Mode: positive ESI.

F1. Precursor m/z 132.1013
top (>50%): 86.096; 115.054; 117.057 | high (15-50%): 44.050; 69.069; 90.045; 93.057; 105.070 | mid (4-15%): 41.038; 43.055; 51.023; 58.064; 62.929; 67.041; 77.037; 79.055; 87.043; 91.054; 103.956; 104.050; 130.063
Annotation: Ion C6H14NO2+, likely [M+H]+ of C6H13NO2; structure open. RT = 20.7 min

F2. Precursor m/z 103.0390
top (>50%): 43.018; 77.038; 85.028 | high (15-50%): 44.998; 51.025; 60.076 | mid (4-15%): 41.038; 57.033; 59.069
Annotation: Tentatively Acetoacetic acid, CC(=O)CC(=O)O (C4H6O3, [M+H]+). Estimated probability 0.63. RT = 20.7 min.
Peak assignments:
- m/z 85.028 C4H5O2+ (loss of H2O)
- m/z 57.033 C3H5O+ (loss of CH2O2)
- m/z 44.998 CHO2+ (loss of C3H6O)
- m/z 43.018 C2H3O+ (loss of C2H4O2)
- m/z 41.038 C3H5+ (loss of CH2O3)
Structure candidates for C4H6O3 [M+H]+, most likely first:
- Acetoacetic acid, CC(=O)CC(=O)O 63%
- not listed 37%

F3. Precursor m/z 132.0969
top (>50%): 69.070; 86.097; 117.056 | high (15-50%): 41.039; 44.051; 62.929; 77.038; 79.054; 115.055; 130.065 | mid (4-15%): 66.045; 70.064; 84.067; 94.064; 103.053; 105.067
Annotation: No annotation. RT = 20.7 min

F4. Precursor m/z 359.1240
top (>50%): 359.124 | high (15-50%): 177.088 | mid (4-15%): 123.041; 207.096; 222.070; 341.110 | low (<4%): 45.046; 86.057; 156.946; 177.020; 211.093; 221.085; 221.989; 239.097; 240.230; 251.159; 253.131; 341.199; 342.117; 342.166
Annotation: Tentative formulas, best first: C15H23N2O6S+ (score 0.11, explains 60%). RT = 20.8 min

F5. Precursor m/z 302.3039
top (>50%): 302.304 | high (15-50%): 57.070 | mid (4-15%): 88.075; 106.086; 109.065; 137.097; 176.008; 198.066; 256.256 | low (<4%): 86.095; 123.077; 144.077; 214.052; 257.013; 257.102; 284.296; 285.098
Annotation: Composition C18H40NO2+; not identified further. RT = 21.1 min

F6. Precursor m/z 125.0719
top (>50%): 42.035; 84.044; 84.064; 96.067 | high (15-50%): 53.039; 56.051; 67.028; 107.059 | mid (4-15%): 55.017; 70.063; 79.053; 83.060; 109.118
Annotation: Low-mass fragments fit 84.044 C4H6NO+, 83.060 C4H7N2+, 53.039 C4H5+. Possible markers: 84.044 (glutamate or glutamine fragment). RT = 21.1 min

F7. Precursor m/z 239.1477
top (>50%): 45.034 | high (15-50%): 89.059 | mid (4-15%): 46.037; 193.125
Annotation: Tentatively pentaethylene glycol, OCCOCCOCCOCCOCCO (C10H22O6, [M+H]+). Likely class: Organooxygen compounds. A better scan would help confirm this. Estimated probability 0.61. RT = 21.2 min.
Peak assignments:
- m/z 89.059 C4H9O2+
- m/z 45.034 C2H5O+
Structure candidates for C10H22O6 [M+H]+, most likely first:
- pentaethylene glycol, OCCOCCOCCOCCOCCO 61%
- not listed 39%

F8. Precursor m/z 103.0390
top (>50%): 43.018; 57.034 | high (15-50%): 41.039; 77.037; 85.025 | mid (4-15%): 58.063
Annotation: Tentatively Acetoacetic acid, CC(=O)CC(=O)O (C4H6O3, [M+H]+). Estimated probability 0.60. RT = 21.3 min.
Peak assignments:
- m/z 57.034 C3H5O+ (loss of CH2O2)
- m/z 43.018 C2H3O+ (loss of C2H4O2)
- m/z 41.039 C3H5+ (loss of CH2O3)
Structure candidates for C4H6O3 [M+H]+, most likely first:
- Acetoacetic acid, CC(=O)CC(=O)O 60%
- not listed 40%

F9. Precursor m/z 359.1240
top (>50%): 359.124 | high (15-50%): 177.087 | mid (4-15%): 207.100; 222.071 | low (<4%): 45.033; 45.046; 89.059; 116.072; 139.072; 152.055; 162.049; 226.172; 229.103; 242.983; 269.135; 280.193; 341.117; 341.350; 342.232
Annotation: Low-mass fragments fit 89.059 C4H9O2+, 45.033 C2H5O+. RT = 21.3 min

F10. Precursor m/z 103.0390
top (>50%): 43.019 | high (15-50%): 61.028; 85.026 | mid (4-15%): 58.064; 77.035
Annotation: Tentatively Acetoacetic acid, CC(=O)CC(=O)O or a related isomer (C4H6O3, [M+H]+). Estimated probability 0.57. RT = 21.8 min.
Peak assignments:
- m/z 61.028 C2H5O2+ (loss of C2H2O)
- m/z 43.019 C2H3O+ (loss of C2H4O2)
Structure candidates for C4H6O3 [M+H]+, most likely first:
- Acetoacetic acid, CC(=O)CC(=O)O 27%
- not listed 73%

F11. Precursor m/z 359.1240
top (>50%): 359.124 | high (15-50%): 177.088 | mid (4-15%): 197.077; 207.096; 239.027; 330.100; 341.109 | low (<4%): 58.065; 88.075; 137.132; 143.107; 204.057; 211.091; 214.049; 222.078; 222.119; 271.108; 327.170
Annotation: Low-mass fragments fit 143.107 C8H15O2+, 88.075 C4H10NO+. RT = 22.0 min

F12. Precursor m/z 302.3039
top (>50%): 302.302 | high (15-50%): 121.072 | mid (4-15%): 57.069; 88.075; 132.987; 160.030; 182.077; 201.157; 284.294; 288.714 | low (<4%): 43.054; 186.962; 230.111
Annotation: Best ion formula, uncertain: C18H40NO2+. RT = 22.1 min

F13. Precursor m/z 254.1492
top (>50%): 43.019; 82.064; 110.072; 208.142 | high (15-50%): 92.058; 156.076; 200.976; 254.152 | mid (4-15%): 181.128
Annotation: Ion C12H20N3O3+, likely [M+H]+ of C12H19N3O3; structure open. Estimated probability 0.74. RT = 22.4 min.
Peak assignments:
- m/z 254.152 C12H20N3O3+ (precursor)
- m/z 156.076 C6H10N3O2+ (loss of C6H10O)
- m/z 110.072 C5H8N3+
- m/z 82.064 C5H8N+
Structure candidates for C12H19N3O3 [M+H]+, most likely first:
- CC(C)CCC(=O)NC(Cc1cnc[nH]1)C(=O)O (in silico) 13%
- 2-(hexanoylamino)-3-(1H-imidazol-5-yl)propanoic acid, CCCCCC(=O)NC(Cc1cnc[nH]1)C(=O)O 5%
- not listed 82%

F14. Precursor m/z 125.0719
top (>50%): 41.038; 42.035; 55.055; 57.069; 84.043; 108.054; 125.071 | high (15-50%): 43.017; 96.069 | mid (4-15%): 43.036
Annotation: Composition C6H9N2O+; not identified further. Estimated probability 0.91. RT = 22.5 min.
Peak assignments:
- m/z 125.071 C6H9N2O+ (precursor)
- m/z 57.069 C4H9+ (loss of C2N2O)
- m/z 55.055 C4H7+ (loss of C2H2N2O)
- m/z 43.017 C2H3O+ (loss of C4H6N2)
- m/z 42.035 C2H4N+ (loss of C4H5NO)
- m/z 41.038 C3H5+ (loss of C3H4N2O)

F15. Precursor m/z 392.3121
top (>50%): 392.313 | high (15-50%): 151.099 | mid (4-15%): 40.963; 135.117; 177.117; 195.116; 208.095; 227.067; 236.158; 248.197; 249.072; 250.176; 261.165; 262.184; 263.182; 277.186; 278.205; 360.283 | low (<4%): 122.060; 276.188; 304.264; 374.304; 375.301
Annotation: Mass differences fit H2O to 374.304. Low-mass fragments fit 135.117 C10H15+. RT = 22.5 min

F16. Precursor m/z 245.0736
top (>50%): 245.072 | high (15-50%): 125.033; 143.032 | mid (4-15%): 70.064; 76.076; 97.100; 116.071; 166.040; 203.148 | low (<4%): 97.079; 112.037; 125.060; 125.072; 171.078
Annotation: Tentatively Antibiotic SF 1933, NC(=O)NC(C=O)C(O)C(O)C(O)CO (C7H14N2O6, [M+Na]+). A better scan would help confirm this. Estimated probability 0.51. RT = 22.7 min.
Peak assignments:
- m/z 245.072 C7H14N2NaO6+ (precursor)
- m/z 143.032 C4H8NaO4+
- m/z 125.060 C7H9O2+
- m/z 125.033 C3H6N2NaO2+
- m/z 116.071 C5H10NO2+
- m/z 112.037 C3H7NNaO2+
- m/z 76.076 C3H10NO+
Structure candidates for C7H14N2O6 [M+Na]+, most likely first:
- Antibiotic SF 1933, NC(=O)NC(C=O)C(O)C(O)C(O)CO 51%
- not listed 49%

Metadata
Organism or sample type: Homo sapiens
MS platform: 6545 Q-TOF LC/MS
This injection: dose: 12 uL injection
Title: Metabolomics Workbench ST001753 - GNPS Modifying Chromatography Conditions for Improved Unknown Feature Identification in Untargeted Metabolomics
